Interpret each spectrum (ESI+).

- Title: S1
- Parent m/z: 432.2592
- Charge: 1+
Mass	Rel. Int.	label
208.1418	18
207.1382	100	C13H19O2+
189.1279	30	C13H17O+
163.1118	10	C11H15O+
161.1324	14	C12H17+
149.0963	34	C10H13O+
147.1173	10	C11H15+
135.1172	22	C10H15+
127.9031	6
123.0806	22	C8H11O+
123.0442	6	C7H7O2+
119.0859	9	C9H11+
113.0599	12	C6H9O2+
95.0855	36	C7H11+
89.0597	12	C4H9O2+
86.0966	15
84.0808	7
70.0654	10
$$$$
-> Likely formula C21H34O8 ([M+NH4]+, ion C21H38NO8+). RT 143 s.

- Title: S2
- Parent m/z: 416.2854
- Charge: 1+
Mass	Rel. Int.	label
371.2278	12	C16H35O9+ loss of C2H7N
291.0079	5
251.1500	5
181.0498	11	C9H9O4+
177.1125	15	C8H17O4+
134.0896	6
133.0861	75	C6H13O3+
120.0810	7
111.0441	6	C6H7O2+
110.0714	15
103.0393	6	C4H7O3+
99.0442	7	C5H7O2+
89.0597	100	C4H9O2+
87.0442	6	C4H7O2+
86.0965	34
84.0809	11
72.0811	12
70.0655	15
$$$$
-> Ion formula probably C18H42NO9+. This scan alone may not settle the call. RT 144 s.

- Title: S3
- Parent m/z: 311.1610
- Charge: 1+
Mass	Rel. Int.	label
311.1605	100	C15H23N2O5+ precursor
293.1860	22
293.1507	11	C15H21N2O4+ loss of H2O
275.1756	8
247.0262	32
226.0525	8
169.0971	25	C8H13N2O2+ loss of C7H10O3
149.0962	11	C10H13O+ loss of C5H10N2O4
141.0661	24	C6H9N2O2+ loss of C9H14O3
125.0963	15	C8H13O+ loss of C7H10N2O4
123.0805	13	C8H11O+ loss of C7H12N2O4
116.0707	39	C5H10NO2+ loss of C10H13NO3
109.0648	9	C7H9O+
107.0857	10	C8H11+
99.0804	11	C6H11O+
99.0441	17	C5H7O2+
89.0596	10	C4H9O2+
86.0965	11	C5H12N+
$$$$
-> Ion formula probably C15H23N2O5+. This scan alone may not settle the call. RT 160 s.

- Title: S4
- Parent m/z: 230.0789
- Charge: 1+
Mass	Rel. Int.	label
230.0787	100	C11H13NNaO3+ precursor
213.1120	24
195.1018	30
177.0911	18	C11H13O2+ loss of NNaO
167.1066	32
153.0912	20	C9H13O2+ loss of C2NNaO
149.0963	36	C10H13O+ loss of CNNaO2
135.1170	24
131.0858	18	C10H11+ loss of CH2NNaO3
125.0961	31	C8H13O+ loss of C3NNaO2
121.1013	29	C9H13+ loss of C2NNaO3
111.0805	24	C7H11O+ loss of C4H2NNaO2
109.0648	19	C7H9O+ loss of C4H4NNaO2
107.0856	32	C8H11+ loss of C3H2NNaO3
99.0441	29	C5H7O2+ loss of C6H6NNaO
93.0699	16	C7H9+ loss of C4H4NNaO3
86.0965	20
81.0700	16	C6H9+ loss of C5H4NNaO3
$$$$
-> Likely formula C11H13NO3 ([M+Na]+, ion C11H13NNaO3+). Another ion of the same compound would help confirm this. RT 161 s.

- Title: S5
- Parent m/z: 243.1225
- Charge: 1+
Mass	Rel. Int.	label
225.1119	10	C12H17O4+ loss of H2O
207.1380	13
207.1017	18	C12H15O3+ loss of 2 H2O
189.0909	12	C12H13O2+ loss of 3 H2O
179.1068	62	C11H15O2+ loss of CH2O2 + H2O
172.1333	100
167.1067	10	C10H15O2+ loss of C2H4O3
165.0911	35	C10H13O2+ loss of C2H6O3
161.0960	27	C11H13O+ loss of CH6O4
154.1228	40
149.0962	17	C10H13O+ loss of C2H6O4
137.0963	12	C9H13O+ loss of C3H6O4
133.1015	14	C10H13+ loss of C2H6O5
119.0857	40	C9H11+ loss of C3H8O5
109.1012	11	C8H13+ loss of C4H6O5
107.0855	12	C8H11+ loss of C4H8O5
99.0441	11	C5H7O2+ loss of C7H12O3
95.0492	14	C6H7O+ loss of C6H12O4
$$$$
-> Likely formula C12H18O5 ([M+H]+, ion C12H19O5+). RT 160 s.

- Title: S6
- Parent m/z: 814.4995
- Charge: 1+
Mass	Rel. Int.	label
748.2480	3
667.3072	3
610.9702	3
336.7765	3
189.1134	3
177.1124	15	C8H17O4+
145.0861	8	C7H13O3+
134.0894	5
133.0861	58	C6H13O3+
131.0708	6	C6H11O3+
101.0598	9	C5H9O2+
90.0630	6
89.0597	100	C4H9O2+
87.0441	19	C4H7O2+
83.0494	3
81.0336	6	C5H5O+
$$$$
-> Likely formula C35H72O19 ([M+NH4]+, ion C35H76NO19+). RT 174 s.
Candidates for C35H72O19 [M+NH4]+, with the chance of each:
- OCCOCCOCCOCCOCCOCCOCCOCCOCCOCCOCCOCCOCCOCCOCCOCCOCC(O)CO (in silico) 0.08
- OCCOCCOCCOCCOCC(COCCOCCOCCO)(COCCOCCOCCOCCO)COCCOCCOCCOCCO 0.05
- something else 0.87

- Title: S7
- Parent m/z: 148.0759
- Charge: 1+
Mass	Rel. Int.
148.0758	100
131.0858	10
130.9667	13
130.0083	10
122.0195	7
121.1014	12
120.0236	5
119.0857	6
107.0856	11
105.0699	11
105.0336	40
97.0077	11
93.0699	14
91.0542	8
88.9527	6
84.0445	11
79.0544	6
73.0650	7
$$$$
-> Ion formula probably C9H10NO+. RT 162 s.

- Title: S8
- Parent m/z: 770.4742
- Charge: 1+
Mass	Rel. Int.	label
177.1125	12	C8H17O4+
145.0860	5	C7H13O3+
134.0896	5
133.0862	67	C6H13O3+
131.0706	4	C6H11O3+
101.0598	11	C5H9O2+
90.0630	4
89.0597	100	C4H9O2+
87.0441	13	C4H7O2+
$$$$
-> Likely formula C33H68O18 ([M+NH4]+, ion C33H72NO18+). RT 172 s.
Candidates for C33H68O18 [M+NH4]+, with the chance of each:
- OCCOCCOCCOCCOCCOCC(COCCOCCOCCOCCOCCO)OCCOCCOCCOCCOCCO 0.13
- something else 0.87

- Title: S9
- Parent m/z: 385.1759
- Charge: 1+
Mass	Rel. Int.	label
385.1757	100	C21H25N2O5+ precursor
332.8834	2
325.1502	9
324.1463	21	C19H20N2O3+•
323.1385	3	C19H19N2O3+ loss of C2H6O2
307.1441	5	C19H19N2O2+ loss of C2H6O3
285.1228	11	C16H17N2O3+ loss of C5H8O2
255.1702	3
225.1020	5	C14H13N2O+ loss of C7H12O4
224.0943	4	C14H12N2O+•
180.8244	2
103.0389	4	C4H7O3+
101.0597	6	C5H9O2+
89.0598	4
86.0964	7	C5H12N+
84.0808	5	C5H10N+
70.0653	5	C4H8N+
55.0546	5	C4H7+
$$$$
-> Ion formula probably C21H25N2O5+. This scan alone may not settle the call. RT 135 s.

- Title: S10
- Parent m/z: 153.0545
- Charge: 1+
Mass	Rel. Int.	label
153.0547	33	C8H9O3+ precursor
149.9615	9
139.0392	34	C7H7O3+ loss of CH2
131.9745	25
130.0171	30
125.0599	78	C7H9O2+ loss of CO
113.9638	94
111.9684	11
111.0805	10
111.0441	13	C6H7O2+ loss of C2H2O
110.0363	18	C6H6O2+•
107.0856	9
102.0220	10
95.0491	100	C6H7O+ loss of C2H2O2
93.0698	14
79.0544	10	C6H7+ loss of C2H2O3
72.9374	38
51.9405	9
$$$$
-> Likely formula C8H8O3 ([M+H]+, ion C8H9O3+). RT 124 s.
Candidates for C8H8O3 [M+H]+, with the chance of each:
- Vanillin, COc1cc(C=O)ccc1O 0.12
- Ortho-Vanillin, COc1cccc(C=O)c1O 0.12
- 2-Hydroxy-5-methoxybenzaldehyde, COc1ccc(O)c(C=O)c1 0.11
- something else 0.65

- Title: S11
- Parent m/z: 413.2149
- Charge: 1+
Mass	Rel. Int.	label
413.2146	100	C19H34NaO8+ precursor
267.1583	7	C15H23O4+ loss of C4H11NaO4
211.0962	7	C11H15O4+
168.1025	11
149.0963	9	C10H13O+
149.0598	21	C9H9O2+
141.0912	25	C8H13O2+
133.1012	8	C10H13+
121.1016	7	C9H13+
109.1013	10	C8H13+
109.0650	7	C7H9O+
107.0855	13	C8H11+
99.0805	10	C6H11O+
97.0649	16	C6H9O+
95.0855	13	C7H11+
90.9767	9
83.0492	8	C5H7O+
81.0699	9	C6H9+
$$$$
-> Likely formula C19H34O8 ([M+Na]+, ion C19H34NaO8+). This scan alone may not settle the call. RT 221 s.

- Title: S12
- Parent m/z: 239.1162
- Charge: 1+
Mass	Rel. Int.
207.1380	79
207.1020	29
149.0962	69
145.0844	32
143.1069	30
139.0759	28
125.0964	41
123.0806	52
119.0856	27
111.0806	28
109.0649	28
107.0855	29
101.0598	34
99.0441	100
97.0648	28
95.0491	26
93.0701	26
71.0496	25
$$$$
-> Small ions: 149.0962 C10H13O+, 143.1069 C8H15O2+, 123.0806 C8H11O+, 119.0856 C9H11+, 111.0806 C7H11O+, 109.0649 C7H9O+, 107.0855 C8H11+, 101.0598 C5H9O2+, 97.0648 C6H9O+, 95.0491 C6H7O+, 93.0701 C7H9+, 71.0496 C4H7O+. RT 149 s.

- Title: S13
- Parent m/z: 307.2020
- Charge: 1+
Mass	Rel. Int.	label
307.2021	9	C17H27N2O3+ precursor
247.1805	20	C15H23N2O+ loss of C2H4O2
183.1213	11
182.1179	100	C10H16NO2+ loss of C7H11NO
164.1071	11	C10H14NO+ loss of C7H13NO2
126.0916	7	C7H12NO+ loss of C10H15NO2
123.1000	4
122.0966	33	C8H12N+ loss of C9H15NO3
83.0856	4	C6H11+
$$$$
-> Ion formula probably C17H27N2O3+. RT 219 s.

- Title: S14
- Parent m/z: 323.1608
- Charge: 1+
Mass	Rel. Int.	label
183.0848	7
182.0814	95	C9H12NO3+ loss of C7H11NO2
165.0740	7
164.0705	100	C9H10NO2+ loss of C7H13NO3
136.0760	8	C8H10NO+ loss of C8H13NO4
126.0915	7	C7H12NO+ loss of C9H11NO4
124.0759	13	C7H10NO+ loss of C9H13NO4
$$$$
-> Ion formula probably C16H23N2O5+. RT 162 s.

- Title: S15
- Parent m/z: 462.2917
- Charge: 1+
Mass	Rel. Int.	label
177.1124	4	C8H17O4+
133.0863	14	C6H13O3+
131.0707	15	C6H11O3+
120.0810	5
116.0709	4
113.0599	10	C6H9O2+
103.0754	7	C5H11O2+
95.0492	8	C6H7O+
91.8897	6
91.8873	4
89.0597	20	C4H9O2+
88.0477	4
87.0441	100	C4H7O2+
86.0965	13
84.0811	4
73.0650	4	C4H9O+
70.0655	8
59.0497	6	C3H7O+
$$$$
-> Likely formula C19H40O11 ([M+NH4]+, ion C19H44NO11+). This scan alone may not settle the call. RT 154 s.
